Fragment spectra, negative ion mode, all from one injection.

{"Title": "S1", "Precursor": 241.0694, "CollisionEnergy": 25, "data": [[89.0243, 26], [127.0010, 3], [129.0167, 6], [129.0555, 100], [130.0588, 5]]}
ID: Low-mass fragments fit 129.0555 C6H9O3-, 89.0243 C3H5O3-. Tentative formulas, best first: C9H12F3O4- (score 0.20, explains 86%).

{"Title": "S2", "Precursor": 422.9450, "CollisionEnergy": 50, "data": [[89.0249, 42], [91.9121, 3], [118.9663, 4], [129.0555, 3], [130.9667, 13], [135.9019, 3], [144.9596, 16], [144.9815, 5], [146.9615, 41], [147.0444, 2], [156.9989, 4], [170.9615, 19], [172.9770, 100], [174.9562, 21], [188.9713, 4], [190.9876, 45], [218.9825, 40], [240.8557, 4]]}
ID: Likely inorganic or metal-containing ion. (p = 0.80).

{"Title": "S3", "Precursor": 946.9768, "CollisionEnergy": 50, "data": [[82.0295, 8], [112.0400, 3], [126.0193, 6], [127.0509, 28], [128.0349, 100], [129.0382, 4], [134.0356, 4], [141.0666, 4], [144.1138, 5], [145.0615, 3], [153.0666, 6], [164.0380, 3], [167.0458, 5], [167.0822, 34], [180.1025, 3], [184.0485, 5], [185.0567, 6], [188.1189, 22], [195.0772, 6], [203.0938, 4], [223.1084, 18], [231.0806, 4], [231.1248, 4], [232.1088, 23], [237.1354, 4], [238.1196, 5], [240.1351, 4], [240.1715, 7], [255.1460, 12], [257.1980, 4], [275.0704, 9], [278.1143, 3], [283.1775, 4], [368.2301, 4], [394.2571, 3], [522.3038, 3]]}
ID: Low-mass fragments fit 167.0822 C8H11N2O2-, 153.0666 C7H9N2O2-, 144.1138 C6H14N3O-, 128.0349 C5H6NO3-, 127.0509 C5H7N2O2-, 126.0193 C5H4NO3-, 82.0295 C4H4NO-.

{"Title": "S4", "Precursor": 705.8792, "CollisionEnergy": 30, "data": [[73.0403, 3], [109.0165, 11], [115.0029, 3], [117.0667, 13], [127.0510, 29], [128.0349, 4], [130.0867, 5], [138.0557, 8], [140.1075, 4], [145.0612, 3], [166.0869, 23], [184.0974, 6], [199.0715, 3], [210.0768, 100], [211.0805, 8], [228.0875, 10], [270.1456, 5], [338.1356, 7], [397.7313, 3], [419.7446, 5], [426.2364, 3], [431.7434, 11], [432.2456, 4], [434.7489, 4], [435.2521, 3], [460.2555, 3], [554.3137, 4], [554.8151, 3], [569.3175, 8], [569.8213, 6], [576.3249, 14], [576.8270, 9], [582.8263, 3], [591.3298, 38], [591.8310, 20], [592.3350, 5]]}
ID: Low-mass fragments fit 138.0557 C7H8NO2-, 127.0510 C5H7N2O2-, 117.0667 C4H9N2O2-.

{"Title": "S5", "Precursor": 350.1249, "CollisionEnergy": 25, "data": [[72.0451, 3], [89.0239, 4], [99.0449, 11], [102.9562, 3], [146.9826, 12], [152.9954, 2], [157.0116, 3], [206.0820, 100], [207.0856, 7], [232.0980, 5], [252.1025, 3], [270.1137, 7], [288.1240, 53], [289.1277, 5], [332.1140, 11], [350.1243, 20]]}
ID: Ion C17H20NO7-, likely [M-H]- of C17H21NO7; structure open. (p = 0.78).
Fragment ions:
- 89.0239 C3H5O3-
- 99.0449 C5H7O2-
- 206.0820 C11H12NO3-
- 232.0980 C13H14NO3-
- 270.1137 C16H16NO3-
- 288.1240 C16H18NO4-
- 332.1140 C17H18NO6-
- 350.1243 C17H20NO7- precursor

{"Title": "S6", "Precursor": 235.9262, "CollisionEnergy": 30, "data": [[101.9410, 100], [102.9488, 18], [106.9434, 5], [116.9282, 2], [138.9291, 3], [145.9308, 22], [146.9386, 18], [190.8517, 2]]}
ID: Likely inorganic or metal-containing ion. (p = 0.80).

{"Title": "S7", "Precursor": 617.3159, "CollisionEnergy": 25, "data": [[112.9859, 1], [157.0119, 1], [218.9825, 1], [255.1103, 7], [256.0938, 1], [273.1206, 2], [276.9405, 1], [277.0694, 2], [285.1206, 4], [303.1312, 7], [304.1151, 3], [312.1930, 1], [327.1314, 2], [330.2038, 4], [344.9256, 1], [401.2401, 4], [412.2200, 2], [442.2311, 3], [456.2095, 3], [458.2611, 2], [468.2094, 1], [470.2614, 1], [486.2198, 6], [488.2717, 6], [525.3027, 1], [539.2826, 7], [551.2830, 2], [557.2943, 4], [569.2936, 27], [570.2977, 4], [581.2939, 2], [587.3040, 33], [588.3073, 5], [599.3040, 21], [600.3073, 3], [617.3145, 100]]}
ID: Precursor loses H2O to 599.3040, CH2O to 587.3040, C2H4O2 to 557.2943, C5H7NO3 to 488.2717.

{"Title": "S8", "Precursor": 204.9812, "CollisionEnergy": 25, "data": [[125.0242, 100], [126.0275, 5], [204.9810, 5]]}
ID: Ion C6H5O6S-, likely [M-H]- of C6H6O6S; structure open. (p = 0.75).
Fragment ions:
- 125.0242 C6H5O3-
- 204.9810 C6H5O6S- precursor

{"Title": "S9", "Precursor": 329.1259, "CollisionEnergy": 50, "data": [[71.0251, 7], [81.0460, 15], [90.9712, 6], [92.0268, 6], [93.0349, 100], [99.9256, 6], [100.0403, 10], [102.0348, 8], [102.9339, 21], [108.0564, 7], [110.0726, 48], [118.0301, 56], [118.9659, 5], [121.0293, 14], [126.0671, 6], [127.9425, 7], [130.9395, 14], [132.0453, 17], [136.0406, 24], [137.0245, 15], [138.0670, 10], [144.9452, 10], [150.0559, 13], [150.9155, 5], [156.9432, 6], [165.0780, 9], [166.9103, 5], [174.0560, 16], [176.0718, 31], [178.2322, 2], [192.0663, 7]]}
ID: Ion C16H17N4O4-, likely [M-H]- of C16H18N4O4; structure open. (p = 0.78).
Fragment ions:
- 71.0251 C2H3N2O-
- 81.0460 C4H5N2-
- 93.0349 C6H5O-
- 100.0403 C4H6NO2-
- 102.0348 C7H4N-
- 108.0564 C5H6N3-
- 110.0726 C5H8N3-
- 118.0301 C7H4NO-
- 121.0293 C7H5O2-
- 126.0671 C5H8N3O-
- 132.0453 C8H6NO-
- 136.0406 C7H6NO2-
- 137.0245 C7H5O3-
- 138.0670 C6H8N3O-
- 150.0559 C8H8NO2-
- 165.0780 C7H9N4O-
- 174.0560 C10H8NO2-
- 176.0718 C10H10NO2-
- 192.0663 C10H10NO3-
Ranked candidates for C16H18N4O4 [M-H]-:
- Pseudomonine, CC1ON(CCc2cnc[nH]2)C(=O)C1NC(=O)c1ccccc1O: 0.29
- CC1OC(c2cccc(O)c2)=NC1C(=O)N(O)CCc1cnc[nH]1 (in silico): 0.03
- CC1ON(CCc2cnc[nH]2)C(=O)C1NC(=O)c1cccc(O)c1 (in silico): 0.03
- something else: 0.65

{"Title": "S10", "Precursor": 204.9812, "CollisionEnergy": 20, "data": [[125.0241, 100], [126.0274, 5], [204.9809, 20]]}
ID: Ion C6H5O6S-, likely [M-H]- of C6H6O6S; structure open. (p = 0.75).
Fragment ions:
- 125.0241 C6H5O3-
- 204.9809 C6H5O6S- precursor

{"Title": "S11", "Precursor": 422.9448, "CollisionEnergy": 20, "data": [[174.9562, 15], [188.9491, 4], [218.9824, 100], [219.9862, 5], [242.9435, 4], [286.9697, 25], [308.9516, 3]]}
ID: Likely inorganic or metal-containing ion. (p = 0.80).

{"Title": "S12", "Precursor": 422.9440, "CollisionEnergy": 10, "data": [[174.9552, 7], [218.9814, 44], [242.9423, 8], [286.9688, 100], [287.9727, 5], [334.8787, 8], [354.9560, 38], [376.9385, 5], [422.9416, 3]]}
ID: Likely inorganic or metal-containing ion. (p = 0.80).

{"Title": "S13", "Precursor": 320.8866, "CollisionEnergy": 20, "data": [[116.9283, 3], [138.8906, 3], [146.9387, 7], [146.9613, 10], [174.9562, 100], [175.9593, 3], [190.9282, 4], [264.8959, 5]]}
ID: Likely inorganic or metal-containing ion. (p = 0.80).

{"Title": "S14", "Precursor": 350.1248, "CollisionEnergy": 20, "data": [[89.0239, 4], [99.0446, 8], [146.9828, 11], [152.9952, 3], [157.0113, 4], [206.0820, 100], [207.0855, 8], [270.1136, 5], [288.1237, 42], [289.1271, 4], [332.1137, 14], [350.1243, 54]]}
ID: Ion C17H20NO7-, likely [M-H]- of C17H21NO7; structure open. (p = 0.78).
Fragment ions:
- 89.0239 C3H5O3-
- 99.0446 C5H7O2-
- 206.0820 C11H12NO3-
- 270.1136 C16H16NO3-
- 288.1237 C16H18NO4-
- 332.1137 C17H18NO6-
- 350.1243 C17H20NO7- precursor

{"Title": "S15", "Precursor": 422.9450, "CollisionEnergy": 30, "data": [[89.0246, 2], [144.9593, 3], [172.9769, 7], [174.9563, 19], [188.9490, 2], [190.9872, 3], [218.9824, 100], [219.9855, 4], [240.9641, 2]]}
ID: Likely inorganic or metal-containing ion. (p = 0.80).

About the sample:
Species named by the depositors: Homo sapiens
Title: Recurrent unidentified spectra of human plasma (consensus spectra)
